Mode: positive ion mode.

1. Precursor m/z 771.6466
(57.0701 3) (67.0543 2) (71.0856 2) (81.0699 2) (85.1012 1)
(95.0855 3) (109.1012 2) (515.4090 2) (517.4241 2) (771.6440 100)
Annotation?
Likely formula C47H88O6 ([M+Na]+, ion C47H88NaO6+). Likely class: Glycerolipids. (p = 0.86).
Peak assignments: m/z 57.0701 C4H9+ | m/z 67.0543 C5H7+ | m/z 71.0856 C5H11+ | m/z 81.0699 C6H9+ | m/z 85.1012 C6H13+ | m/z 95.0855 C7H11+ | m/z 109.1012 C8H13+ | m/z 771.6440 C47H88NaO6+ (precursor)

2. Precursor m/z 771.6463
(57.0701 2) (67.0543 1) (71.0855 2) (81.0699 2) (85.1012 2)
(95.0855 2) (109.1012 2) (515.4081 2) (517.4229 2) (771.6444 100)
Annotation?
Likely formula C47H88O6 ([M+Na]+, ion C47H88NaO6+). Likely class: Glycerolipids. (p = 0.86).
Peak assignments: m/z 57.0701 C4H9+ | m/z 67.0543 C5H7+ | m/z 71.0855 C5H11+ | m/z 81.0699 C6H9+ | m/z 85.1012 C6H13+ | m/z 95.0855 C7H11+ | m/z 109.1012 C8H13+ | m/z 515.4081 C31H56NaO4+ | m/z 517.4229 C31H58NaO4+ | m/z 771.6444 C47H88NaO6+ (precursor)

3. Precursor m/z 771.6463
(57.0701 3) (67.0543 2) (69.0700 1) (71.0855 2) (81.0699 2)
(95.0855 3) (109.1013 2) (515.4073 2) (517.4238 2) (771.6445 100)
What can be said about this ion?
Likely formula C47H88O6 ([M+Na]+, ion C47H88NaO6+). Likely class: Glycerolipids. (p = 0.86).
Peak assignments: m/z 57.0701 C4H9+ | m/z 67.0543 C5H7+ | m/z 69.0700 C5H9+ | m/z 71.0855 C5H11+ | m/z 81.0699 C6H9+ | m/z 95.0855 C7H11+ | m/z 109.1013 C8H13+ | m/z 515.4073 C31H56NaO4+ | m/z 771.6445 C47H88NaO6+ (precursor)

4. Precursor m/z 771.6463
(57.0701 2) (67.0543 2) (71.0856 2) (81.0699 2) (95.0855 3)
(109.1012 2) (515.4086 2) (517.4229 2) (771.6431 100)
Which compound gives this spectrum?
Likely formula C47H88O6 ([M+Na]+, ion C47H88NaO6+). Likely class: Glycerolipids. (p = 0.86).
Peak assignments: m/z 57.0701 C4H9+ | m/z 67.0543 C5H7+ | m/z 71.0856 C5H11+ | m/z 81.0699 C6H9+ | m/z 95.0855 C7H11+ | m/z 109.1012 C8H13+ | m/z 515.4086 C31H56NaO4+ | m/z 517.4229 C31H58NaO4+ | m/z 771.6431 C47H88NaO6+ (precursor)

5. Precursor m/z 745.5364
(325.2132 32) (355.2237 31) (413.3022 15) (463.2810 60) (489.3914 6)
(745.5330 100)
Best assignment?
Ranked ion formulas (unconfirmed): C43H73N2O8+ 0.58. The first would be C43H72N2O8 as [M+H]+. Under C43H73N2O8+: peaks explained: 489.3914 C26H53N2O6+, 463.2810 C25H39N2O6+, 413.3022 C22H41N2O5+, 355.2237 C18H31N2O5+, 325.2132 C17H29N2O4+.

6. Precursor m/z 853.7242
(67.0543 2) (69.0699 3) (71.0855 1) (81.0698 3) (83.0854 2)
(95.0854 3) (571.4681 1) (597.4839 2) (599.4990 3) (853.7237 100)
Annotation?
Likely formula C53H98O6 ([M+Na]+, ion C53H98NaO6+). Likely class: Glycerolipids. (p = 0.74).
Peak assignments: m/z 67.0543 C5H7+ | m/z 69.0699 C5H9+ | m/z 71.0855 C5H11+ | m/z 81.0698 C6H9+ | m/z 83.0854 C6H11+ | m/z 95.0854 C7H11+ | m/z 571.4681 C35H64NaO4+ | m/z 597.4839 C37H66NaO4+ | m/z 853.7237 C53H98NaO6+ (precursor)

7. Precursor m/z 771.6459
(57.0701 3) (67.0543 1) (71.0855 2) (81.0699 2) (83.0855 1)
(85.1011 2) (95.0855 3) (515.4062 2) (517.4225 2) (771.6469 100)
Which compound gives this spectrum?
Likely formula C47H88O6 ([M+Na]+, ion C47H88NaO6+). Likely class: Glycerolipids. (p = 0.84).
Peak assignments: m/z 57.0701 C4H9+ | m/z 67.0543 C5H7+ | m/z 71.0855 C5H11+ | m/z 81.0699 C6H9+ | m/z 83.0855 C6H11+ | m/z 85.1011 C6H13+ | m/z 95.0855 C7H11+ | m/z 515.4062 C31H56NaO4+ | m/z 517.4225 C31H58NaO4+ | m/z 771.6469 C47H88NaO6+ (precursor)

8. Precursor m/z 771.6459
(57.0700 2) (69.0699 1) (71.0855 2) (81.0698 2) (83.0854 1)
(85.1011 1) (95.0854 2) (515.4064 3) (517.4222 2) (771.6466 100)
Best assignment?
Likely formula C47H88O6 ([M+Na]+, ion C47H88NaO6+). Likely class: Glycerolipids. (p = 0.75).
Peak assignments: m/z 57.0700 C4H9+ | m/z 69.0699 C5H9+ | m/z 71.0855 C5H11+ | m/z 81.0698 C6H9+ | m/z 83.0854 C6H11+ | m/z 85.1011 C6H13+ | m/z 95.0854 C7H11+ | m/z 515.4064 C31H56NaO4+ | m/z 517.4222 C31H58NaO4+ | m/z 771.6466 C47H88NaO6+ (precursor)

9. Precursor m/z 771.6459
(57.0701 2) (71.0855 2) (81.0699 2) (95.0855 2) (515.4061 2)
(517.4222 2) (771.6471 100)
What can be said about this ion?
Likely formula C47H88O6 ([M+Na]+, ion C47H88NaO6+). Likely class: Glycerolipids. (p = 0.84).
Peak assignments: m/z 57.0701 C4H9+ | m/z 71.0855 C5H11+ | m/z 81.0699 C6H9+ | m/z 95.0855 C7H11+ | m/z 515.4061 C31H56NaO4+ | m/z 517.4222 C31H58NaO4+ | m/z 771.6471 C47H88NaO6+ (precursor)

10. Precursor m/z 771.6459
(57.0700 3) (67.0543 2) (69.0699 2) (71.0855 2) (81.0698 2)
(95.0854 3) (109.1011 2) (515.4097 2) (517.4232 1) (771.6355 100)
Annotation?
Likely formula C47H88O6 ([M+Na]+, ion C47H88NaO6+). Likely class: Glycerolipids. (p = 0.86).
Peak assignments: m/z 57.0700 C4H9+ | m/z 67.0543 C5H7+ | m/z 69.0699 C5H9+ | m/z 71.0855 C5H11+ | m/z 81.0698 C6H9+ | m/z 95.0854 C7H11+ | m/z 109.1011 C8H13+ | m/z 517.4232 C31H58NaO4+

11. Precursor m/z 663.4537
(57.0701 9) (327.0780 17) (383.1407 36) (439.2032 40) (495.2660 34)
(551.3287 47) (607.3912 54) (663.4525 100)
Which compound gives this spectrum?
Precursor loses C4H8 to 607.3912. Ranked ion formulas (unconfirmed): C42H64O4P+ 0.75. The first would be C42H63O4P as [M+H]+. Under C42H64O4P+: fragment formulas: 607.3912 C38H56O4P+, 551.3287 C34H48O4P+, 495.2660 C30H40O4P+, 439.2032 C26H32O4P+, 383.1407 C22H24O4P+, 327.0780 C18H16O4P+, 57.0701 C4H9+. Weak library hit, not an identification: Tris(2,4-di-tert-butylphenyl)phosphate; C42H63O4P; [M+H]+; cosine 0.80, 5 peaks.

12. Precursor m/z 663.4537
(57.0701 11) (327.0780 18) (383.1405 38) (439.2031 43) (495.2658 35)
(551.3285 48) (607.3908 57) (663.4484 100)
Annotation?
Precursor loses C4H8 to 607.3908. Ranked ion formulas (unconfirmed): C42H64O4P+ 0.76. The first would be C42H63O4P as [M+H]+. Under C42H64O4P+: fragment formulas: 607.3908 C38H56O4P+, 551.3285 C34H48O4P+, 495.2658 C30H40O4P+, 439.2031 C26H32O4P+, 383.1405 C22H24O4P+, 327.0780 C18H16O4P+, 57.0701 C4H9+. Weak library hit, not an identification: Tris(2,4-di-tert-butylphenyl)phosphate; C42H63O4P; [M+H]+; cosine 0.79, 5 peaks.

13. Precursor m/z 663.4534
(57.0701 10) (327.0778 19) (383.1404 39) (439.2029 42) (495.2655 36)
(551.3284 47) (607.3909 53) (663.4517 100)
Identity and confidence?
Precursor loses C4H8 to 607.3909. Ranked ion formulas (unconfirmed): C42H64O4P+ 0.76. The first would be C42H63O4P as [M+H]+. Under C42H64O4P+: fragment formulas: 607.3909 C38H56O4P+, 551.3284 C34H48O4P+, 495.2655 C30H40O4P+, 439.2029 C26H32O4P+, 383.1404 C22H24O4P+, 327.0778 C18H16O4P+, 57.0701 C4H9+. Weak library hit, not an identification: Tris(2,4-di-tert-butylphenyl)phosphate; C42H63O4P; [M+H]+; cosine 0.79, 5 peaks.

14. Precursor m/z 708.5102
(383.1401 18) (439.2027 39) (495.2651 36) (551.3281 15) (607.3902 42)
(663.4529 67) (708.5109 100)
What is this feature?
Precursor loses C2H7N to 663.4529. Ranked ion formulas (unconfirmed): C46H66N3O3+ 0.33.

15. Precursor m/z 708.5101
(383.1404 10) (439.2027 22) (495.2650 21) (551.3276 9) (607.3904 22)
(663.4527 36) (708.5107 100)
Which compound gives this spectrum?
Precursor loses C2H7N to 663.4527. Ranked ion formulas (unconfirmed): C46H66N3O3+ 0.35.

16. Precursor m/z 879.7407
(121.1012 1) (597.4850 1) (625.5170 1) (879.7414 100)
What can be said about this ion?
Likely formula C55H100O6 ([M+Na]+, ion C55H100NaO6+). Likely class: Glycerolipids. (p = 0.74).
Peak assignments: m/z 121.1012 C9H13+ | m/z 597.4850 C37H66NaO4+ | m/z 879.7414 C55H100NaO6+ (precursor)

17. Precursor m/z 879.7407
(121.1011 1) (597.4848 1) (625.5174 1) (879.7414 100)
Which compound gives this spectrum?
Ion formula probably C55H100NaO6+. Likely class: Glycerolipids. (p = 0.70).
Peak assignments: m/z 121.1011 C9H13+ | m/z 597.4848 C37H66NaO4+ | m/z 879.7414 C55H100NaO6+ (precursor)

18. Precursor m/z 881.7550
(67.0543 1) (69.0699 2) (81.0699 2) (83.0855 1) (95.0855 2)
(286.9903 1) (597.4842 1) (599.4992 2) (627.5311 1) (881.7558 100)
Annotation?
Likely formula C55H102O6 ([M+Na]+, ion C55H102NaO6+). Likely class: Glycerolipids. (p = 0.88).
Peak assignments: m/z 67.0543 C5H7+ | m/z 69.0699 C5H9+ | m/z 81.0699 C6H9+ | m/z 83.0855 C6H11+ | m/z 95.0855 C7H11+ | m/z 597.4842 C37H66NaO4+ | m/z 599.4992 C37H68NaO4+ | m/z 627.5311 C39H72NaO4+ | m/z 881.7558 C55H102NaO6+ (precursor)

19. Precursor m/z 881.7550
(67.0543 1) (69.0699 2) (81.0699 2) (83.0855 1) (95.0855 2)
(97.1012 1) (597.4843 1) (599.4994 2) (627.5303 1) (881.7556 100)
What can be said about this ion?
Likely formula C55H102O6 ([M+Na]+, ion C55H102NaO6+). Likely class: Glycerolipids. (p = 0.90).
Peak assignments: m/z 67.0543 C5H7+ | m/z 69.0699 C5H9+ | m/z 81.0699 C6H9+ | m/z 83.0855 C6H11+ | m/z 95.0855 C7H11+ | m/z 97.1012 C7H13+ | m/z 597.4843 C37H66NaO4+ | m/z 599.4994 C37H68NaO4+ | m/z 627.5303 C39H72NaO4+ | m/z 881.7556 C55H102NaO6+ (precursor)

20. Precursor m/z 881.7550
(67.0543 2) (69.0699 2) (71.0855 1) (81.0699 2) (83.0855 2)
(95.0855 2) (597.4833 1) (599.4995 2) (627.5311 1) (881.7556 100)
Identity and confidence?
Likely formula C55H102O6 ([M+Na]+, ion C55H102NaO6+). Likely class: Glycerolipids. (p = 0.90).
Peak assignments: m/z 67.0543 C5H7+ | m/z 69.0699 C5H9+ | m/z 71.0855 C5H11+ | m/z 81.0699 C6H9+ | m/z 83.0855 C6H11+ | m/z 95.0855 C7H11+ | m/z 599.4995 C37H68NaO4+ | m/z 627.5311 C39H72NaO4+ | m/z 881.7556 C55H102NaO6+ (precursor)

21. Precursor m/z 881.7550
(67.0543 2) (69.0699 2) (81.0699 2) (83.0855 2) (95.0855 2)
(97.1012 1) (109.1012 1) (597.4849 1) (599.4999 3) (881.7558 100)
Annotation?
Likely formula C55H102O6 ([M+Na]+, ion C55H102NaO6+). Likely class: Glycerolipids. (p = 0.90).
Peak assignments: m/z 67.0543 C5H7+ | m/z 69.0699 C5H9+ | m/z 81.0699 C6H9+ | m/z 83.0855 C6H11+ | m/z 95.0855 C7H11+ | m/z 97.1012 C7H13+ | m/z 109.1012 C8H13+ | m/z 597.4849 C37H66NaO4+ | m/z 599.4999 C37H68NaO4+ | m/z 881.7558 C55H102NaO6+ (precursor)

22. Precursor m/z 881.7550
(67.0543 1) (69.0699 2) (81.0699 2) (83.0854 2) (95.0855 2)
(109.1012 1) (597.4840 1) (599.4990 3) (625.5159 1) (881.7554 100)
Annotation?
The ion is C55H102NaO6+. Likely class: Glycerolipids. (p = 0.93).
Peak assignments: m/z 67.0543 C5H7+ | m/z 69.0699 C5H9+ | m/z 81.0699 C6H9+ | m/z 83.0854 C6H11+ | m/z 95.0855 C7H11+ | m/z 109.1012 C8H13+ | m/z 597.4840 C37H66NaO4+ | m/z 625.5159 C39H70NaO4+ | m/z 881.7554 C55H102NaO6+ (precursor)

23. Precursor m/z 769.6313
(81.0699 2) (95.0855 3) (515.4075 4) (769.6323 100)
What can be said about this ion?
Likely formula C47H86O6 ([M+Na]+, ion C47H86NaO6+). Likely class: Glycerolipids. A better scan would help confirm this. (p = 0.91).
Peak assignments: m/z 81.0699 C6H9+ | m/z 95.0855 C7H11+ | m/z 515.4075 C31H56NaO4+ | m/z 769.6323 C47H86NaO6+ (precursor)

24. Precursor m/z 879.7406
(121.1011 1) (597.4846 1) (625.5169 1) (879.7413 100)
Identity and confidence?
Likely formula C55H100O6 ([M+Na]+, ion C55H100NaO6+). Likely class: Glycerolipids. (p = 0.74).
Peak assignments: m/z 121.1011 C9H13+ | m/z 597.4846 C37H66NaO4+ | m/z 625.5169 C39H70NaO4+ | m/z 879.7413 C55H100NaO6+ (precursor)

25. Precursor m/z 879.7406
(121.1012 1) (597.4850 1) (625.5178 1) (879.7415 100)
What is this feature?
Ion formula probably C55H100NaO6+. Likely class: Glycerolipids. (p = 0.68).
Peak assignments: m/z 121.1012 C9H13+ | m/z 597.4850 C37H66NaO4+ | m/z 879.7415 C55H100NaO6+ (precursor)

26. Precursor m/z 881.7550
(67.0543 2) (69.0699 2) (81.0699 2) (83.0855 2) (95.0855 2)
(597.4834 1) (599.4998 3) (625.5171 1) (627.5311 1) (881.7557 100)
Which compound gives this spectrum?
Likely formula C55H102O6 ([M+Na]+, ion C55H102NaO6+). Likely class: Glycerolipids. (p = 0.90).
Peak assignments: m/z 67.0543 C5H7+ | m/z 69.0699 C5H9+ | m/z 81.0699 C6H9+ | m/z 83.0855 C6H11+ | m/z 95.0855 C7H11+ | m/z 597.4834 C37H66NaO4+ | m/z 599.4998 C37H68NaO4+ | m/z 625.5171 C39H70NaO4+ | m/z 627.5311 C39H72NaO4+ | m/z 881.7557 C55H102NaO6+ (precursor)

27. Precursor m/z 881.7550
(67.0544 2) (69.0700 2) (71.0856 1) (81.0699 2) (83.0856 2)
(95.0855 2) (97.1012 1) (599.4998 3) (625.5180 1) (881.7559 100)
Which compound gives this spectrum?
Likely formula C55H102O6 ([M+Na]+, ion C55H102NaO6+). Likely class: Glycerolipids. (p = 0.90).
Peak assignments: m/z 67.0544 C5H7+ | m/z 69.0700 C5H9+ | m/z 71.0856 C5H11+ | m/z 81.0699 C6H9+ | m/z 83.0856 C6H11+ | m/z 95.0855 C7H11+ | m/z 97.1012 C7H13+ | m/z 599.4998 C37H68NaO4+ | m/z 625.5180 C39H70NaO4+ | m/z 881.7559 C55H102NaO6+ (precursor)

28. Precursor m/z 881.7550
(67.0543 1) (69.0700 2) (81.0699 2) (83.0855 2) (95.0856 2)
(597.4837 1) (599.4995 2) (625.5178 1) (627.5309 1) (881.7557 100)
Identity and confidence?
Likely formula C55H102O6 ([M+Na]+, ion C55H102NaO6+). Likely class: Glycerolipids. (p = 0.88).
Peak assignments: m/z 67.0543 C5H7+ | m/z 69.0700 C5H9+ | m/z 81.0699 C6H9+ | m/z 83.0855 C6H11+ | m/z 95.0856 C7H11+ | m/z 597.4837 C37H66NaO4+ | m/z 599.4995 C37H68NaO4+ | m/z 625.5178 C39H70NaO4+ | m/z 627.5309 C39H72NaO4+ | m/z 881.7557 C55H102NaO6+ (precursor)

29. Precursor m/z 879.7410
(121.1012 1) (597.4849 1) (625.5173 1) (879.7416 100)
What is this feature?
Likely formula C55H100O6 ([M+Na]+, ion C55H100NaO6+). Likely class: Glycerolipids. A better scan would help confirm this. (p = 0.93).
Peak assignments: m/z 121.1012 C9H13+ | m/z 597.4849 C37H66NaO4+ | m/z 879.7416 C55H100NaO6+ (precursor)

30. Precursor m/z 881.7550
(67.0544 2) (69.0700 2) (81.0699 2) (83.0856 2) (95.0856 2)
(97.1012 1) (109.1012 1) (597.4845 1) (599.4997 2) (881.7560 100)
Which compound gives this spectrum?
Likely formula C55H102O6 ([M+Na]+, ion C55H102NaO6+). Likely class: Glycerolipids. (p = 0.90).
Peak assignments: m/z 67.0544 C5H7+ | m/z 69.0700 C5H9+ | m/z 81.0699 C6H9+ | m/z 83.0856 C6H11+ | m/z 95.0856 C7H11+ | m/z 97.1012 C7H13+ | m/z 109.1012 C8H13+ | m/z 597.4845 C37H66NaO4+ | m/z 599.4997 C37H68NaO4+ | m/z 881.7560 C55H102NaO6+ (precursor)
